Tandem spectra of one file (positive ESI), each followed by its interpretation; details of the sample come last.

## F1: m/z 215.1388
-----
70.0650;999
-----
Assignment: Likely H-Pro-Val-OH, CC(C)C(NC(=O)C1CCCN1)C(=O)O or a close isomer (C10H18N2O3, [M+H]+). Class: Carboxylic acids and derivatives. RT = 0.7 min Collision energy 50.
Possible structures for C10H18N2O3 [M+H]+ (probability): H-Pro-Val-OH, CC(C)C(NC(=O)C1CCCN1)C(=O)O 0.78; none of these 0.22
Assigned peaks: 70.0650 C4H8N+ loss of C6H11NO3

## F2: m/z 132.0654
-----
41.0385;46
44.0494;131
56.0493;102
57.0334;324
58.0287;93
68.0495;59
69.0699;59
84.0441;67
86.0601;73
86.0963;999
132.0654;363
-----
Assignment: Composition C5H10NO3+; not identified further. Some main peaks are unassigned, so the spectrum may be mixed. The spectrum may be mixed. RT = 0.7 min Collision energy 50.

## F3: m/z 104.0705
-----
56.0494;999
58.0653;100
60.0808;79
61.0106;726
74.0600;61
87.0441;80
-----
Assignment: Ion C4H10NO2+, likely [M+H]+ of C4H9NO2; structure open. RT = 0.7 min Collision energy 50.
Possible structures for C4H9NO2 [M+H]+ (probability): (3-aminooxetan-3-yl)methanol, NC1(CO)COC1 0.11; none of these 0.89
Assigned peaks: 87.0441 C4H7O2+ loss of NH3; 74.0600 C3H8NO+ loss of CH2O; 60.0808 C3H10N+ loss of CO2; 58.0653 C3H8N+ loss of CH2O2; 56.0494 C3H6N+ loss of CH4O2

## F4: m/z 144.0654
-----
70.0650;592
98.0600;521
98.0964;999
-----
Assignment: Composition C6H10NO3+; not identified further. Class: Carboxylic acids and derivatives. RT = 0.7 min Collision energy 50.
Possible structures (probability): O=C1CCCC(C(=O)O)N1 as [M+H]+ 0.10; 2-Amino-3-methylpentanedioic acid, CC(CC(=O)O)C(N)C(=O)O as [M+H-H2O]+ 0.03; none of these 0.87
Assigned peaks: 98.0600 C5H8NO+ loss of CH2O2; 70.0650 C4H8N+ loss of C2H2O3

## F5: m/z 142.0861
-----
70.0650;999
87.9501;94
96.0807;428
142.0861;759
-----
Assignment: Ion C7H12NO2+, likely [M+H]+ of C7H11NO2; structure open. RT = 0.7 min Collision energy 50.
Assigned peaks: 142.0861 precursor; 96.0807 C6H10N+ loss of CH2O2; 70.0650 C4H8N+ loss of C3H4O2

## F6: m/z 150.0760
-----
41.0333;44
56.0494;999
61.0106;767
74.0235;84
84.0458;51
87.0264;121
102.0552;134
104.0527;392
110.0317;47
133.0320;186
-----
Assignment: Ion C5H12NO4+, likely [M+H]+ of C5H11NO4; structure open. Some main peaks are unassigned, so the spectrum may be mixed. The spectrum may be mixed. RT = 0.7 min Collision energy 50.

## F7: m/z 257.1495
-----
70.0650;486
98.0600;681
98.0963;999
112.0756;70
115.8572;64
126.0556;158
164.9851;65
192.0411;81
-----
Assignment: Ion C12H21N2O4+, likely [M+H]+ of C12H20N2O4; structure open. Class: Carboxylic acids and derivatives. RT = 0.7 min Collision energy 50.
Possible structures for C12H20N2O4 [M+H]+ (probability): CCC(C)C(NC(=O)CN1CCCC1=O)C(=O)O 0.10; CC(C)CC(NC(=O)C1CCCN1C=O)C(=O)O (in silico) 0.06; CCC(C)C(NC(=O)C1CCCN1C=O)C(=O)O (in silico) 0.05; CC(C)CC(NC(=O)CN1CCCC1=O)C(=O)O 0.03; none of these 0.76
Assigned peaks: 126.0556 C6H8NO2+ loss of C6H13NO2; 112.0756 C6H10NO+ loss of C6H11NO3; 98.0963 C6H12N+ loss of C6H9NO4; 98.0600 C5H8NO+ loss of C7H13NO3; 70.0650 C4H8N+ loss of C8H13NO4

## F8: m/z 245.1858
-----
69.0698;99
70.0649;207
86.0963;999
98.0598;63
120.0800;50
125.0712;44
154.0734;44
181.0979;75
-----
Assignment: [M+H]+ of C12H24N2O3; a weak lead is H-Leu-Ile-OH, CCC(C)C(NC(=O)C(N)CC(C)C)C(=O)O or something close to it. Class: Carboxylic acids and derivatives. RT = 0.7 min Collision energy 50.
Assigned peaks: 125.0712 C6H9N2O+ loss of C6H16O2; 120.0800 C8H10N+ loss of C4H15NO3; 98.0598 C5H8NO+ loss of C7H17NO2; 86.0963 C5H12N+ loss of C7H13NO3; 70.0649 C4H8N+ loss of C8H17NO3; 69.0698 C5H9+ loss of C7H16N2O3

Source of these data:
Organism or sample type: Escherichia coli
MS platform: Thermo Orbitrap Exploris 240
Treatment: untreated growth control
Time: 2 h
Material: culture supernatant
Strain: clinical isolate
Study: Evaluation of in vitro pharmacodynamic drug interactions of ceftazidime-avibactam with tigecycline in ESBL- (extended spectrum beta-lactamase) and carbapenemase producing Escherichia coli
